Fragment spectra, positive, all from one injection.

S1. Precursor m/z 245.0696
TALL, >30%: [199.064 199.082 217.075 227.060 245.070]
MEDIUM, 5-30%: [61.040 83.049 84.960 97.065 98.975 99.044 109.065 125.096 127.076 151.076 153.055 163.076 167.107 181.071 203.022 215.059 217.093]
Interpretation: Likely metal adduct ion. (p = 0.62). Retention 38 s.

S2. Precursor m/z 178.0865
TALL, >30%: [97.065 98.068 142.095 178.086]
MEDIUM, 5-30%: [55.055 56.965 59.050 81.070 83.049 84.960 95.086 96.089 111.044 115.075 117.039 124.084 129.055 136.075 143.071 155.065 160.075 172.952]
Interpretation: Losses from the precursor: H2O to 160.075, C2H2O to 136.075. Ion formula probably C10H12NO2+. This spectrum alone may not be enough to confirm it. Much of the strong signal is not assigned to this ion. Retention 39 s.

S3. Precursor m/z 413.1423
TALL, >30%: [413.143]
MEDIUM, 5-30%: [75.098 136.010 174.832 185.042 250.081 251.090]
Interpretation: Losses from the precursor: C6H10O5 to 251.090. C17H26NaO10+; most likely C17H26O10 as [M+Na]+. No structure assigned. Retention 43 s.

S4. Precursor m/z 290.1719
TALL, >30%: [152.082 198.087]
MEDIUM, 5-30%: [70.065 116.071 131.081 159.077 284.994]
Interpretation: Fragments with one fitting formula: 131.081 C5H11N2O2+, 116.071 C5H10NO2+, 70.065 C4H8N+. Formula: undetermined. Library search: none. Retention 44 s.

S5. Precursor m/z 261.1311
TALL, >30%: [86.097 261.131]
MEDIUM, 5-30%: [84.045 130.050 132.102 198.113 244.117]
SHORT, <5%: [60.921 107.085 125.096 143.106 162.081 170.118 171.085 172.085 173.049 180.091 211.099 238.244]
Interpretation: Fragments with one fitting formula: 132.102 C6H14NO2+, 86.097 C5H12N+, 84.045 C4H6NO+. Commonly read as 86.097 (leucine or isoleucine immonium), 84.045 (glutamate or glutamine fragment), though other structures fit. Formula: undetermined. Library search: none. Retention 48 s.

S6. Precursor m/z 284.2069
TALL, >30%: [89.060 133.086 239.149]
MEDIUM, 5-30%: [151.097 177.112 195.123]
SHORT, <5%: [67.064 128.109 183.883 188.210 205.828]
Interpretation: Losses from the precursor: C2H7N to 239.149. Tentatively 3,6,9,12,15-Pentaoxaheptadecan-1-ol, CCOCCOCCOCCOCCOCCO (C12H26O6, [M+NH4]+). (p = 0.54). Retention 50 s.
Structure candidates for C12H26O6 [M+NH4]+, most likely first: 54% 3,6,9,12,15-Pentaoxaheptadecan-1-ol, CCOCCOCCOCCOCCOCCO; 46% none of these

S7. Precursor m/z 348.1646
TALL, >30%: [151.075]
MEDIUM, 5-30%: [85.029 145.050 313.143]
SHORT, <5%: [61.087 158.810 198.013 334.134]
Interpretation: Ion formula probably C15H26NO8+. A better scan would help confirm this. (p = 0.81). Retention 56 s.
Structure candidates for C15H22O8 [M+NH4]+, most likely first: 13% 1-(p-Hydroxyphenyl)propylene glycol 4'-glucoside, CC(O)C(O)c1ccc(OC2OC(CO)C(O)C(O)C2O)cc1; 3% COc1cccc(OC2OC(CO)C(O)C(O)C2O)c1C(C)O; 84% none of these

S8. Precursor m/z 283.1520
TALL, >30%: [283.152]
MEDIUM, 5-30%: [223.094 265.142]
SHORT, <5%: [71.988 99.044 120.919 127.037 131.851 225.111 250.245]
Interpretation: Losses from the precursor: H2O to 265.142. Ion formula probably C13H24NaO5+. (p = 0.78). Retention 59 s.

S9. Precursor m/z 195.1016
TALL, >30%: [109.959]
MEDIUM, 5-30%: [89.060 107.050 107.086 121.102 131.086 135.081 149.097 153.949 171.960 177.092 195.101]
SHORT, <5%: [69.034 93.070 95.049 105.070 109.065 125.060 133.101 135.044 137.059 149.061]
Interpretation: Losses from the precursor: H2O to 177.092, CH2O2 to 149.097, C2H4O2 to 135.081. C11H15O3+; most likely C11H14O3 as [M+H]+. No structure assigned. Much of the strong signal is not assigned to this ion. Retention 59 s.

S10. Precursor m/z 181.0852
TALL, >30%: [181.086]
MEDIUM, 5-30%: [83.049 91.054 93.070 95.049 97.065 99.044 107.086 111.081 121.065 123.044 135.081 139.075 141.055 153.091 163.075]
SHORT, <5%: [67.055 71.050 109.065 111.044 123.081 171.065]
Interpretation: Losses from the precursor: H2O to 163.075, C2H2O to 139.075, CH2O2 to 135.081, C2H4O2 to 121.065. Fragments with one fitting formula: 135.081 C9H11O+, 123.044 C7H7O2+, 93.070 C7H9+. Formula: undetermined. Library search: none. Retention 61 s.

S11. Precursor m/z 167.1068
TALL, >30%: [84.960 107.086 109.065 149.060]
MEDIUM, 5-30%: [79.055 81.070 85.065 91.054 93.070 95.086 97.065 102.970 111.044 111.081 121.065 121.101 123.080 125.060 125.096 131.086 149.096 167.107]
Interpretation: Losses from the precursor: H2O to 149.096, C3H6 to 125.060, C2H6O to 121.065, C2H4O2 to 107.086. C10H15O2+; most likely C10H14O2 as [M+H]+. No structure assigned. (p = 0.82). Retention 61 s.

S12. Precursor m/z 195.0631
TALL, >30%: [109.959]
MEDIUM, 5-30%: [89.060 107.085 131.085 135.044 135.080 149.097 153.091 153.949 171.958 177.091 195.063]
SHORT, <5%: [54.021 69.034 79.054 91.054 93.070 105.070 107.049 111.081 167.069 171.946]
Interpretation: Composition C8H12NaO4+; not identified further. This ion alone may not settle the call. Much of the strong signal is not assigned to this ion. Retention 63 s.

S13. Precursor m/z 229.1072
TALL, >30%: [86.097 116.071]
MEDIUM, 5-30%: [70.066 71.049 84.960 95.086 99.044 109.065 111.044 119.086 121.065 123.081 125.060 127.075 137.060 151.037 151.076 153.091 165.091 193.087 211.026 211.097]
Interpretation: Losses from the precursor: 2 H2O to 193.087, CH2O2 + H2O to 165.091. Fragments with one fitting formula: 151.076 C9H11O2+, 109.065 C7H9O+, 86.097 C5H12N+. Commonly read as 86.097 (leucine or isoleucine immonium), though other structures fit. Formula: undetermined. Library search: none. Retention 67 s.

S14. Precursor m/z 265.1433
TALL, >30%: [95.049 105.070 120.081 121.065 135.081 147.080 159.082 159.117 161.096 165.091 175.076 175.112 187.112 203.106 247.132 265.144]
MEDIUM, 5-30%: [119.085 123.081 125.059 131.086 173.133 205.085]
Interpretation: Losses from the precursor: H2O to 247.132, C6H10O4 to 119.085. Fragments with one fitting formula: 159.117 C12H15+, 135.081 C9H11O+, 120.081 C8H10N+. Commonly read as 120.081 (phenylalanine immonium), though other structures fit. Formula: undetermined. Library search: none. Retention 73 s.

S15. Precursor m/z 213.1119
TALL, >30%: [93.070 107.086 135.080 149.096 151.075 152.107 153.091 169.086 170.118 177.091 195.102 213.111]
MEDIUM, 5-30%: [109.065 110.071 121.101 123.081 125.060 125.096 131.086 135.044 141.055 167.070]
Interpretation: Losses from the precursor: H2O to 195.102, 2 H2O to 177.091, C2H4O2 to 153.091, CH2O2 + H2O to 149.096. Composition C11H17O4+; not identified further. (p = 0.99). Retention 74 s.

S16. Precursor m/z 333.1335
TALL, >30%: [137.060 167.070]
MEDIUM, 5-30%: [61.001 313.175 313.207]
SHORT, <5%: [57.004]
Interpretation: Ion formula probably C18H21O6+. (p = 0.80). Retention 77 s.

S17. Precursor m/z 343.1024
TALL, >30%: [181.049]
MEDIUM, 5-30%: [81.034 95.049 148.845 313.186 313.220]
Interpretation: Losses from the precursor: C6H10O5 to 181.049. Ion formula probably C15H19O9+. (p = 0.74). Retention 79 s.

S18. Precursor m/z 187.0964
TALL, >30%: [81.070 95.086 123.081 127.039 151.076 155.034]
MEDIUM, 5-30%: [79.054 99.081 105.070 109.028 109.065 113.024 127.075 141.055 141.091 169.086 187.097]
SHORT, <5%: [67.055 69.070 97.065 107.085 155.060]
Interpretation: Losses from the precursor: H2O to 169.086, 2 H2O to 151.076, CH2O2 to 141.091, CH2O2 + H2O to 123.081. C9H15O4+; most likely C9H14O4 as [M+H]+. No structure assigned. (p = 0.88). Retention 92 s.

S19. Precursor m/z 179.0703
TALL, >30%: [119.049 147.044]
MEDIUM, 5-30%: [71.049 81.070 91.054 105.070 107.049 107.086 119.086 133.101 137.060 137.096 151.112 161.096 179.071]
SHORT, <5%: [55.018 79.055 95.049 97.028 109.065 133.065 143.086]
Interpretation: Losses from the precursor: CH4O to 147.044, C2H4O2 to 119.049. Tentatively Methyl 4-hydroxycinnamate, COC(=O)C=Cc1ccc(O)cc1 or a related isomer (C10H10O3, [M+H]+). (p = 0.52). Retention 95 s.
Structure candidates for C10H10O3 [M+H]+, most likely first: 39% Methyl 4-hydroxycinnamate, COC(=O)C=Cc1ccc(O)cc1; 7% Coniferyl aldehyde, COc1cc(C=CC=O)ccc1O; 54% none of these

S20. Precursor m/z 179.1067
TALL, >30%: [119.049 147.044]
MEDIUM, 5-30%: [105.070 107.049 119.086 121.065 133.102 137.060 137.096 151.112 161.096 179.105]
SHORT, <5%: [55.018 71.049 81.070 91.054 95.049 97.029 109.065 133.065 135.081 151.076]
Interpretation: Losses from the precursor: H2O to 161.096, CH2O2 to 133.102. Composition C11H15O2+; not identified further. Much of the strong signal is not assigned to this ion. Retention 95 s.

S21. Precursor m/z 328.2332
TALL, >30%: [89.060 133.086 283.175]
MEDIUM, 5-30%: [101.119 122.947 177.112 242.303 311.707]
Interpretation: Losses from the precursor: C2H7N to 283.175. Tentatively CCOCCOCCOCCOCCOCCOCCO (C14H30O7, [M+NH4]+). (p = 0.62). Retention 99 s.
Structure candidates for C14H30O7 [M+NH4]+, most likely first: 62% CCOCCOCCOCCOCCOCCOCCO; 38% none of these

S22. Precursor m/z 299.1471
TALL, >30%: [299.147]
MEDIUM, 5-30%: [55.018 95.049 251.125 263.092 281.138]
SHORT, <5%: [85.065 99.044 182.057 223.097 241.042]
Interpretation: Losses from the precursor: H2O to 281.138. Ion formula probably C13H24NaO6+. Retention 103 s.

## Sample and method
Species: Homo sapiens
Acquired on: Q Exactive
This injection: material: skin swab
Project: Pharm vs Control Skin study
Tags: Skin, Metabolomics, Drugs
